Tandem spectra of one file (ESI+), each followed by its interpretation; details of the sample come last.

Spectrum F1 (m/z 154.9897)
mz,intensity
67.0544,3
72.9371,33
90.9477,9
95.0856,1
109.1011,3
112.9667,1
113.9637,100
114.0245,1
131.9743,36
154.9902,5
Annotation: Reads as inorganic or metal-containing ion. Confidence 0.80. RT 3.6 min.

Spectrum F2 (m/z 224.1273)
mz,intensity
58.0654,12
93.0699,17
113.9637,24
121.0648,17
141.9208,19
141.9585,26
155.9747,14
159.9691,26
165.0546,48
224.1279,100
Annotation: The ion is C12H18NO3+. This scan alone may not settle the call. RT 3.6 min.

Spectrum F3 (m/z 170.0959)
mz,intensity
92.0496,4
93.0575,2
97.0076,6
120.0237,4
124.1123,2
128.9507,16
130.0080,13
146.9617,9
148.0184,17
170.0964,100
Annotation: Best ion formula, uncertain: C12H12N+. RT 3.6 min.

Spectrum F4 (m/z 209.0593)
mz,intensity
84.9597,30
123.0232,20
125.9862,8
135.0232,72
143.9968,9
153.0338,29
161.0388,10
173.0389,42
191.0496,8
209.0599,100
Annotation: Best ion formula, uncertain: C14H9O2+. May be an in-source fragment. Confidence 0.83. RT 3.6 min.

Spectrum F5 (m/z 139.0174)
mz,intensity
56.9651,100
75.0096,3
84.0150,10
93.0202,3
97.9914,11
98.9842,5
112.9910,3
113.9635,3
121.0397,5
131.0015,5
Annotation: Reads as calcium adduct ion (CaC4H7N2O+). Confidence 0.92. RT 3.6 min.

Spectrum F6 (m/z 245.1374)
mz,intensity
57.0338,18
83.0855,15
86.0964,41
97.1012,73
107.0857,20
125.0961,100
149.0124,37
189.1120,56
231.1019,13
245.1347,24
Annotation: Precursor loses C6H10O5 to 83.0855. Fragments with one fitting formula: 125.0961 C8H13O+, 107.0857 C8H11+, 97.1012 C7H13+, 86.0964 C5H12N+, 83.0855 C6H11+, 57.0338 C3H5O+. RT 3.6 min.

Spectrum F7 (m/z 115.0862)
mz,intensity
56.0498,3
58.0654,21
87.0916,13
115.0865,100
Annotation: Tentatively 1,3-Dimethyl-2-imidazolidinone, CN1CCN(C)C1=O (C5H10N2O, [M+H]+). Confidence 0.68. RT 3.6 min.
Chance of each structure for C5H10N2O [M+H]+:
- 1,3-Dimethyl-2-imidazolidinone, CN1CCN(C)C1=O: 68%
- 1-methylpiperazin-2-one, CN1CCNCC1=O: 7%
- not listed: 25%
Annotated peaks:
- 56.0498 C3H6N+ (C2H5NO lost)
- 58.0654 C3H8N+ (C2H3NO lost)
- 87.0916 C4H11N2+ (CO lost)
- 115.0865 precursor

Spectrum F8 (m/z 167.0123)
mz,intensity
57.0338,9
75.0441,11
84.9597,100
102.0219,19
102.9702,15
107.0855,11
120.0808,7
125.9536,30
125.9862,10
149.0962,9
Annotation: Reads as calcium adduct ion (CaC5H7N2O2+). Confidence 0.60. RT 3.6 min.

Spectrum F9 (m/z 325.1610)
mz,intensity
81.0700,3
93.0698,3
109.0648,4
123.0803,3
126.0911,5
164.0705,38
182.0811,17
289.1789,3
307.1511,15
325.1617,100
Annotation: Best ion formula, uncertain: C15H26NaO6+. RT 3.7 min.

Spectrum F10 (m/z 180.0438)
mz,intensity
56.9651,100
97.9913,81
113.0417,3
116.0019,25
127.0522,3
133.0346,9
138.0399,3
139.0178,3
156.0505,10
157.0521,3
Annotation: Reads as calcium adduct ion (CaC6H10N3O+). Confidence 0.94. RT 3.7 min.

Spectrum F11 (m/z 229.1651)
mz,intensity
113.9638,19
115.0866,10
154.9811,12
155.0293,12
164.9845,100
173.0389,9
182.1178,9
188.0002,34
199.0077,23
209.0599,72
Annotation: Best ion formula, uncertain: C10H21N4O2+. The call may need more than this one scan. Some main peaks are unassigned, so the spectrum may be mixed. RT 3.7 min.

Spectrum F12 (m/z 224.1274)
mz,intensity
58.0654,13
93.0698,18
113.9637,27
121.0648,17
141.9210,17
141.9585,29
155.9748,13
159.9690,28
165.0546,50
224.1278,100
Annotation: The ion is C12H18NO3+. This scan alone may not settle the call. RT 3.7 min.

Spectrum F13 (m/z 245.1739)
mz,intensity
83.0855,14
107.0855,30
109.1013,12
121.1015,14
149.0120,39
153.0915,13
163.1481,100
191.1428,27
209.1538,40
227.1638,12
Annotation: Precursor loses H2O to 227.1638, 2 H2O to 209.1538, 3 H2O to 191.1428. Fragments with one fitting formula: 109.1013 C8H13+, 83.0855 C6H11+. RT 3.7 min.

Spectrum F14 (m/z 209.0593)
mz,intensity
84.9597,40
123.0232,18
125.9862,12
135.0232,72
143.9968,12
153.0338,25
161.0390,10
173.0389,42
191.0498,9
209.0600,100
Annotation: Precursor loses H2O to 191.0498, 2 H2O to 173.0389. RT 3.7 min.

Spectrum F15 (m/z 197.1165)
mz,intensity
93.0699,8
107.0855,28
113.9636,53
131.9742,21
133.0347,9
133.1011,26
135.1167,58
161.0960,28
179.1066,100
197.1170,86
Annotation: [M+H]+ of C11H16O3, probably Loliolide, CC1(C)CC(O)CC2(C)OC(=O)C=C12. Confidence 0.81. RT 3.7 min.
Chance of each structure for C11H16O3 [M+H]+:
- Loliolide, CC1(C)CC(O)CC2(C)OC(=O)C=C12: 81%
- not listed: 19%
Annotated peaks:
- 93.0699 C7H9+
- 107.0855 C8H11+ (C3H6O3 lost)
- 133.1011 C10H13+ (CH2O2 + H2O lost)
- 135.1167 C10H15+ (CH2O3 lost)
- 161.0960 C11H13O+ (2 H2O lost)
- 179.1066 C11H15O2+ (H2O lost)
- 197.1170 precursor

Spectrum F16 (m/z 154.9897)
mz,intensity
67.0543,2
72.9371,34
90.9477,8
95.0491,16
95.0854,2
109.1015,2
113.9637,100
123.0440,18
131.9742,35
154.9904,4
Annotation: Reads as inorganic or metal-containing ion. Confidence 0.80. RT 3.7 min.

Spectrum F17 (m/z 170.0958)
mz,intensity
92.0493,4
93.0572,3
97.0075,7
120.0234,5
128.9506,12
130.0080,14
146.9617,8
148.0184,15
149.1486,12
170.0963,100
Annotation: Best ion formula, uncertain: C12H12N+. RT 3.7 min.

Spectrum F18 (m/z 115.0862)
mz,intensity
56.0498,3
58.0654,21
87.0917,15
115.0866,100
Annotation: Tentatively 1,3-Dimethyl-2-imidazolidinone, CN1CCN(C)C1=O (C5H10N2O, [M+H]+). Confidence 0.68. RT 3.7 min.
Chance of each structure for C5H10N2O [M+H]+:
- 1,3-Dimethyl-2-imidazolidinone, CN1CCN(C)C1=O: 68%
- 1-methylpiperazin-2-one, CN1CCNCC1=O: 7%
- not listed: 25%
Annotated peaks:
- 56.0498 C3H6N+ (C2H5NO lost)
- 58.0654 C3H8N+ (C2H3NO lost)
- 87.0917 C4H11N2+ (CO lost)
- 115.0866 precursor

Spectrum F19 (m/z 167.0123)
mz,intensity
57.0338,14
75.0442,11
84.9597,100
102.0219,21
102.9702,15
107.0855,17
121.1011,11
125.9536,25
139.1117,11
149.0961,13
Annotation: Reads as inorganic or metal-containing ion. This scan alone may not settle the call. Confidence 0.78. RT 3.8 min.

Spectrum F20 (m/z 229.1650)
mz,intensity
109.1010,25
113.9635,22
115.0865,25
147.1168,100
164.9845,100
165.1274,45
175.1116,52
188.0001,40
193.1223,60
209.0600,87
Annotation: The ion is C10H21N4O2+. This scan alone may not settle the call. Some main peaks are unassigned, so the spectrum may be mixed. RT 3.8 min.

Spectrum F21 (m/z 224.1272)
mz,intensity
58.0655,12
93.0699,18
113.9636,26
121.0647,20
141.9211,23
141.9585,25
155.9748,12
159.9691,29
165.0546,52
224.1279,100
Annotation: Best ion formula, uncertain: C12H18NO3+. This ion alone may not settle the call. RT 3.8 min.

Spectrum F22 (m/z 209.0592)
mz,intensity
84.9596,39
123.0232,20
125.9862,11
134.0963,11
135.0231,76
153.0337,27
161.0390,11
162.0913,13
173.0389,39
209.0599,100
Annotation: Precursor loses 2 H2O to 173.0389. Fragments with one fitting formula: 134.0963 C9H12N+. RT 3.8 min.

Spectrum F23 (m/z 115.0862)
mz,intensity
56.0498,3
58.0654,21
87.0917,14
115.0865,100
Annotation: Tentatively 1,3-Dimethyl-2-imidazolidinone, CN1CCN(C)C1=O (C5H10N2O, [M+H]+). Confidence 0.68. RT 3.8 min.
Chance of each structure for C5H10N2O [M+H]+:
- 1,3-Dimethyl-2-imidazolidinone, CN1CCN(C)C1=O: 68%
- 1-methylpiperazin-2-one, CN1CCNCC1=O: 7%
- not listed: 25%
Annotated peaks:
- 56.0498 C3H6N+ (C2H5NO lost)
- 58.0654 C3H8N+ (C2H3NO lost)
- 87.0917 C4H11N2+ (CO lost)
- 115.0865 precursor

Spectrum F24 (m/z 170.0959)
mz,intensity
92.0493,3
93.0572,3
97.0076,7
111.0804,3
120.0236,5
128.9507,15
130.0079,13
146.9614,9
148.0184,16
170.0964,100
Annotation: Best ion formula, uncertain: C12H12N+. RT 3.8 min.

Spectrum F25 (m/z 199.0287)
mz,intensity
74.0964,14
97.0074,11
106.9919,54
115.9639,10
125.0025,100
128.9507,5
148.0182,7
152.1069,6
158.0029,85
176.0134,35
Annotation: No annotation. RT 3.8 min.

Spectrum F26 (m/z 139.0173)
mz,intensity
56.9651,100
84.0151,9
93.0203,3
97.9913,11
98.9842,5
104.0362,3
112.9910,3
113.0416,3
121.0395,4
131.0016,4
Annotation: Reads as calcium adduct ion (CaC4H7N2O+). Confidence 0.92. RT 3.9 min.

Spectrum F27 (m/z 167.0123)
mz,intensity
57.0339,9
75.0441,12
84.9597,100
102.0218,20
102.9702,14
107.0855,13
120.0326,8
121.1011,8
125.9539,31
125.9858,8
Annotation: Reads as calcium adduct ion (CaC5H7N2O2+). Confidence 0.60. RT 3.9 min.

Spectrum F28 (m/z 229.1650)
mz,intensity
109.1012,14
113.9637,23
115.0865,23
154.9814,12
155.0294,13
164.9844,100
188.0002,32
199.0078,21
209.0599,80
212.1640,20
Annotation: The ion is C10H21N4O2+. This scan alone may not settle the call. Some main peaks are unassigned, so the spectrum may be mixed. RT 3.9 min.

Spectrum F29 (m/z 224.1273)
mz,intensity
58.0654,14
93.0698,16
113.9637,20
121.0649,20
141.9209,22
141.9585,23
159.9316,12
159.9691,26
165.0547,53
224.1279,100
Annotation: Best ion formula, uncertain: C12H18NO3+. This ion alone may not settle the call. RT 3.9 min.

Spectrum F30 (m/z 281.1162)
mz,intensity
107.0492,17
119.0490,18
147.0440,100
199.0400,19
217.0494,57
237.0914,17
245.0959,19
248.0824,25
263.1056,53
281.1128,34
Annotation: C18H17O3+; most likely C18H16O3 as [M+H]+. No structure assigned. Confidence 0.72. RT 3.9 min.
Chance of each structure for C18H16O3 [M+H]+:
- CC1c2cc(C=CC=O)ccc2OC1c1ccc(O)cc1: 28%
- C=CCc1ccc(O)c(-c2cc(C=CC=O)ccc2O)c1: 5%
- not listed: 67%
Annotated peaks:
- 107.0492 C7H7O+
- 119.0490 C8H7O+
- 147.0440 C9H7O2+
- 237.0914 C16H13O2+ (C2H4O lost)
- 245.0959 C18H13O+ (2 H2O lost)
- 248.0824 C17H12O2+•
- 263.1056 C18H15O2+ (H2O lost)

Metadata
Organism: Equus quagga boehmi
Mass spectrometer: Q Exactive
Material: feces
Method: LC-MS/MS, Q Exactive, DDA
Extract: 50% methanol
Data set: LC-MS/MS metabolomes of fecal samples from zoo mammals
